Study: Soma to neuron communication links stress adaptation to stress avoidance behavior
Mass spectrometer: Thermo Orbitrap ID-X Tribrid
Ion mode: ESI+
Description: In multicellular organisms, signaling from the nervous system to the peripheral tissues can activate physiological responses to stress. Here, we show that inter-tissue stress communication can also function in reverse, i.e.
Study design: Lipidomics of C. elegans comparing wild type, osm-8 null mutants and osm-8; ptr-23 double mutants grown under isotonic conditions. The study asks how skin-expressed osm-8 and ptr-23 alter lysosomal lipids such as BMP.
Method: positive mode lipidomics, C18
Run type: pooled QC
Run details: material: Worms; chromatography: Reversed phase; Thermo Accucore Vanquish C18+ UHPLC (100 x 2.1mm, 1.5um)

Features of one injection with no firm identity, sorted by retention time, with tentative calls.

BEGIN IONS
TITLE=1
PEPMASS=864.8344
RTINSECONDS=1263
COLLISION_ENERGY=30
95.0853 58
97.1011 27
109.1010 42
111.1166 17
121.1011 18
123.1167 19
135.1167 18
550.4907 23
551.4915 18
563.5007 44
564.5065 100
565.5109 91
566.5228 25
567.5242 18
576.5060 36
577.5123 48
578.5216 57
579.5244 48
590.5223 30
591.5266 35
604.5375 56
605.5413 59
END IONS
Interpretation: By mass alone: 135.1167 C10H15+, 123.1167 C9H15+, 121.1011 C9H13+, 111.1166 C8H15+, 109.1010 C8H13+, 97.1011 C7H13+, 95.0853 C7H11+.

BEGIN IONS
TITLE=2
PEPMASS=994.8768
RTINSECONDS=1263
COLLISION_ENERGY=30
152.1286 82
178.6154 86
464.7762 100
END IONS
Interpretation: Ion formula probably C64H116NO6+. This scan alone may not settle the call. Some main peaks are unassigned, so the spectrum may be mixed.

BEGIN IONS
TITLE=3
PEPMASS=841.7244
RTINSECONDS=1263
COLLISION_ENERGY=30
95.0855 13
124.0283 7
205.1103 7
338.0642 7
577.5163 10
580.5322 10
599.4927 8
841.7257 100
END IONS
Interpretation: Ion formula C52H98NaO6+; adduct and structure open. Another ion of the same compound would help confirm this.

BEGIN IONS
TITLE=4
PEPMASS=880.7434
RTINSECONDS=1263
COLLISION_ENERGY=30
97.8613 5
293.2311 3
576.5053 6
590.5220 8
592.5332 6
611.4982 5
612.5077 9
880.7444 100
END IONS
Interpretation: Ion formula probably C55H100NaO6+. The spectrum may be mixed.

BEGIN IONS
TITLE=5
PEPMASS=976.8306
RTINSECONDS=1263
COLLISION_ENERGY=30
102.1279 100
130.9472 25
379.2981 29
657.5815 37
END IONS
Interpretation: Ion formula C63H110NO6+; adduct and structure open. This scan alone may not settle the call.
Peaks:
- 657.5815 C43H77O4+
- 379.2981 C27H39O+

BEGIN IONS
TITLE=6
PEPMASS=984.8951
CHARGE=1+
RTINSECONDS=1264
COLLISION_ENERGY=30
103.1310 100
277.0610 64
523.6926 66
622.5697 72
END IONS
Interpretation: Ion formula probably C63H118NO6+. Some main peaks are unassigned, so the spectrum may be mixed.

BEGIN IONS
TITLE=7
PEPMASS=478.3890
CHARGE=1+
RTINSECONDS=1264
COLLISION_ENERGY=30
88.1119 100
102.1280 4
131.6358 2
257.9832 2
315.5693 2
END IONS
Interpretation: Ion formula C29H52NO4+; adduct and structure open. Class: Steroids and steroid derivatives.
Peaks:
- 102.1280 C6H16N+
- 88.1119 C5H14N+

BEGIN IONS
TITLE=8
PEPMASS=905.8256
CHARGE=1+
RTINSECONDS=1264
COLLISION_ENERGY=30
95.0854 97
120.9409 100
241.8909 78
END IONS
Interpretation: Ion formula probably C56H109N2O6+. Another ion of the same compound would help confirm this.

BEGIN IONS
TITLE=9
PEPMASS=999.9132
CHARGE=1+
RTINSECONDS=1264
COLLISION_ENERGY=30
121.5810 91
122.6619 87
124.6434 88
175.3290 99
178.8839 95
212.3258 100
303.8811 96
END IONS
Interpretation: Ion formula probably C64H120NO6+. The selected precursor is its M+1 isotope peak.

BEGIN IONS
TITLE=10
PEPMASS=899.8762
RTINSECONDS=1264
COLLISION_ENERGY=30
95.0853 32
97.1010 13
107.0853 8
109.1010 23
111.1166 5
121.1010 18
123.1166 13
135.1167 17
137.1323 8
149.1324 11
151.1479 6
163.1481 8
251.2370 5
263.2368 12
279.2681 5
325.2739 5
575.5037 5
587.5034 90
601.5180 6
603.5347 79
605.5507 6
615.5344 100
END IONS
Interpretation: By mass alone: 163.1481 C12H19+, 151.1479 C11H19+, 149.1324 C11H17+, 137.1323 C10H17+, 135.1167 C10H15+, 123.1166 C9H15+, 121.1010 C9H13+, 111.1166 C8H15+, 109.1010 C8H13+, 107.0853 C8H11+, 97.1010 C7H13+, 95.0853 C7H11+.

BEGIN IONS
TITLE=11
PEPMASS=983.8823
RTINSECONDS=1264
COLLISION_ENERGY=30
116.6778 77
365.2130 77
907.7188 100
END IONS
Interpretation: Ion formula probably C63H116NO6+. The selected precursor is its M+1 isotope peak.

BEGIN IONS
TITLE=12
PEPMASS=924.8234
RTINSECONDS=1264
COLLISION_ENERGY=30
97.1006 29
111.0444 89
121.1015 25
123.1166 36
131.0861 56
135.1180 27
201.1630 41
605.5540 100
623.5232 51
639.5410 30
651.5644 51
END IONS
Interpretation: By mass alone: 123.1166 C9H15+, 97.1006 C7H13+. The spectrum may be mixed.

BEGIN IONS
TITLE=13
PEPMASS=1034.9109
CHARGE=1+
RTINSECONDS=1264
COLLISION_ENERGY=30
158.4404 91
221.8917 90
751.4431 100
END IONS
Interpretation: Ion formula probably C67H120NO6+. This scan alone may not settle the call. Some main peaks are unassigned, so the spectrum may be mixed.

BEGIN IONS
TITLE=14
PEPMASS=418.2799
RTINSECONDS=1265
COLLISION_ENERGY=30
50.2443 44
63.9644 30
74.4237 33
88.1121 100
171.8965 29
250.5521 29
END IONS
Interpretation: Ion formula probably C21H40NO7+. Some main peaks are unassigned, so the spectrum may be mixed.

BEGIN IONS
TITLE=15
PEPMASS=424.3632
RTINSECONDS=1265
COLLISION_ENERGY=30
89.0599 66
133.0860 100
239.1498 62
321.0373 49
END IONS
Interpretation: [M+NH4]+ of C22H46O6; a weak lead is Laureth-5, CCCCCCCCCCCCOCCOCCOCCOCCOCCO or something close to it. Class: Organooxygen compounds.
Structure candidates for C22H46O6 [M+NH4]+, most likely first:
- Laureth-5, CCCCCCCCCCCCOCCOCCOCCOCCOCCO (0.59)
- none of these (0.41)

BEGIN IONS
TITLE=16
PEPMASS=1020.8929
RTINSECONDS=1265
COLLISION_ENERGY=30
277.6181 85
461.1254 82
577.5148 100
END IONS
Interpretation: Ion formula probably C66H118NO6+. This scan alone may not settle the call.

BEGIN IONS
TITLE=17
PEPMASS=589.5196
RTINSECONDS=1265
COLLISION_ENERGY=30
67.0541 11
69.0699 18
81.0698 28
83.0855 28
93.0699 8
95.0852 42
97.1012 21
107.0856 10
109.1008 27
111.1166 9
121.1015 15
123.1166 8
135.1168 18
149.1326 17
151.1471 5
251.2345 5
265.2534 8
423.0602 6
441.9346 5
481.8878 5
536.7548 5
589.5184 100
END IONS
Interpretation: Ion formula probably C38H69O4+.
Peaks:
- 589.5184 precursor
- 151.1471 C11H19+
- 149.1326 C11H17+
- 135.1168 C10H15+
- 123.1166 C9H15+
- 121.1015 C9H13+
- 111.1166 C8H15+
- 109.1008 C8H13+
- 107.0856 C8H11+
- 97.1012 C7H13+
- 95.0852 C7H11+
- 93.0699 C7H9+
- 83.0855 C6H11+
- 81.0698 C6H9+
- 69.0699 C5H9+
- 67.0541 C5H7+

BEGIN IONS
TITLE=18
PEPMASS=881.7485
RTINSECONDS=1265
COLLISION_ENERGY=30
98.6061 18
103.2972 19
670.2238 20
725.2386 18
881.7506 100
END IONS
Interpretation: Ion formula probably C55H100NaO6+. The selected precursor is its M+2 isotope peak.

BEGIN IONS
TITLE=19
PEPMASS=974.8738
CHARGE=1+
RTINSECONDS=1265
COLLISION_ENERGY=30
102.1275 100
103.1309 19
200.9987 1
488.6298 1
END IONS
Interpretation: Ion formula probably C61H116NO7+. Another ion of the same compound would help confirm this. The spectrum may be mixed.
Peaks:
- 102.1275 C6H16N+

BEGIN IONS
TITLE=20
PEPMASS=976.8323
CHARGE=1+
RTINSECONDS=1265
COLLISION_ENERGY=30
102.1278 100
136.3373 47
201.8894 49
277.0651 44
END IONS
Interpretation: Ion formula probably C63H110NO6+.

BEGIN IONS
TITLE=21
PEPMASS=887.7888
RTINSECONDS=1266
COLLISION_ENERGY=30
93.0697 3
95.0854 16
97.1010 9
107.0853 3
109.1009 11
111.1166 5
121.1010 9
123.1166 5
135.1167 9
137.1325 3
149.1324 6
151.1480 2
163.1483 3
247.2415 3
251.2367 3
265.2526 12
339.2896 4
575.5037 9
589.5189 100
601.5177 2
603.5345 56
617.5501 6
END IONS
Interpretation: Ion formula probably C56H104NO6+.

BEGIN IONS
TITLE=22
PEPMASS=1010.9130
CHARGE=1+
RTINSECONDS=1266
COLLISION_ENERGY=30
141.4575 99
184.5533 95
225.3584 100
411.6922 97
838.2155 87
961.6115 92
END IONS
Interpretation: Ion formula probably C65H120NO6+. This scan alone may not settle the call. Some main peaks are unassigned, so the spectrum may be mixed.
